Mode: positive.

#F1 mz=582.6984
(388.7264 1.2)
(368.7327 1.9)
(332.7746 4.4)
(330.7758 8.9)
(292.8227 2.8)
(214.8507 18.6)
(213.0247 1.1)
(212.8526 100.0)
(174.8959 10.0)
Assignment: Likely inorganic or metal-containing ion. Elutes at 2.2 min.

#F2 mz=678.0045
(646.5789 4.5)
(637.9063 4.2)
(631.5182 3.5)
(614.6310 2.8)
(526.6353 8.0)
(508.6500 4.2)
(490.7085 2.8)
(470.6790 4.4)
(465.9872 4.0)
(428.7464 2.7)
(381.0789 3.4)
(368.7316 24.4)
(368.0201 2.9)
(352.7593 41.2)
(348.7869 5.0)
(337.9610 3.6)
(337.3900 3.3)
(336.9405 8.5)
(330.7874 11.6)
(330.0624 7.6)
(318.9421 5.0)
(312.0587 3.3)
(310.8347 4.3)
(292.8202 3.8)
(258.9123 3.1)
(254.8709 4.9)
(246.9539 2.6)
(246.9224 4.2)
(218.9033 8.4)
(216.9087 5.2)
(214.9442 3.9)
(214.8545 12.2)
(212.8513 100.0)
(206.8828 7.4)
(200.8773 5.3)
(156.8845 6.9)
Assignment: Likely inorganic or metal-containing ion. Elutes at 1.8 min.

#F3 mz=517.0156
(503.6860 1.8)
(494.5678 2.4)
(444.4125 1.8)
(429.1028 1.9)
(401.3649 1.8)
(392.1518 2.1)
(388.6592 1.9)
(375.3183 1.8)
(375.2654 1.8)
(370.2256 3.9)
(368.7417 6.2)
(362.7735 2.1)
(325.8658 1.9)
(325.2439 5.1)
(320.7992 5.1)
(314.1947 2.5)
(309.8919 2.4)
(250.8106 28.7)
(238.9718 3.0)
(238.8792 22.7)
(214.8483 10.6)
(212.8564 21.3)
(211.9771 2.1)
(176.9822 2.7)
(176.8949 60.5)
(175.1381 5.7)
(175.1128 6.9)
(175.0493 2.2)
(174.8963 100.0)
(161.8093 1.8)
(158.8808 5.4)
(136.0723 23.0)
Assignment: Likely inorganic or metal-containing ion. Elutes at 2.4 min.

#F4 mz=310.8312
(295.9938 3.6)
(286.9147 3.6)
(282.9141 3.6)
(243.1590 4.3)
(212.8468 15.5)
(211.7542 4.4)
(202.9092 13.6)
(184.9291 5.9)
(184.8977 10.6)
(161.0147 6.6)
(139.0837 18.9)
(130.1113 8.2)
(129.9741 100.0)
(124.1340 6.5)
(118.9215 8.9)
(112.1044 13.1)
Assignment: Likely inorganic or metal-containing ion. Elutes at 2.4 min.

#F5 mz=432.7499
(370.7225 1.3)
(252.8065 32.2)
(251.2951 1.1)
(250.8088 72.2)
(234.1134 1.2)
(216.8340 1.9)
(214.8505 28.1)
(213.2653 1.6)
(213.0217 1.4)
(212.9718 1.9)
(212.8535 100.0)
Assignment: Likely inorganic or metal-containing ion. Elutes at 2.0 min.

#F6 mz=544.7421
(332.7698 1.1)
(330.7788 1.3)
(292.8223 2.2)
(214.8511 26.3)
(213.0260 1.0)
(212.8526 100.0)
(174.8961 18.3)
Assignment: Likely inorganic or metal-containing ion. Elutes at 2.2 min.

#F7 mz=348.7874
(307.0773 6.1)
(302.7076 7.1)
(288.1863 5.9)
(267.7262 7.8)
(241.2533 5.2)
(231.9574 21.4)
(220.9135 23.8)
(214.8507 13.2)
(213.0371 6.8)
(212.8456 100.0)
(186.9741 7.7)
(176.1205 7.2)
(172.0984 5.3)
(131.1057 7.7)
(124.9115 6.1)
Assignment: Likely inorganic or metal-containing ion. Elutes at 2.2 min.

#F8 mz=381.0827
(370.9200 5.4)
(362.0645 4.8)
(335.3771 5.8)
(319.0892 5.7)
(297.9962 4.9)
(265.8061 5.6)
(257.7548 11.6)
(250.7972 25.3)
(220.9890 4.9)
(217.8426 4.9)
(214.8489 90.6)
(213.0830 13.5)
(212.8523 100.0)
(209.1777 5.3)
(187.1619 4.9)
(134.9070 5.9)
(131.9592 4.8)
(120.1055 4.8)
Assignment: Likely inorganic or metal-containing ion. Elutes at 2.0 min.

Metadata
Listed for the study as a whole: mouse, rat, dog, Homo sapiens
Instrument: 6530 QTOF
Time: 4 hours
Material: liver microsomes
Data set: sildenafil 5 species in vitro 4 hours data.
Tags: sildeanfil, meatoblism, 5 speicis
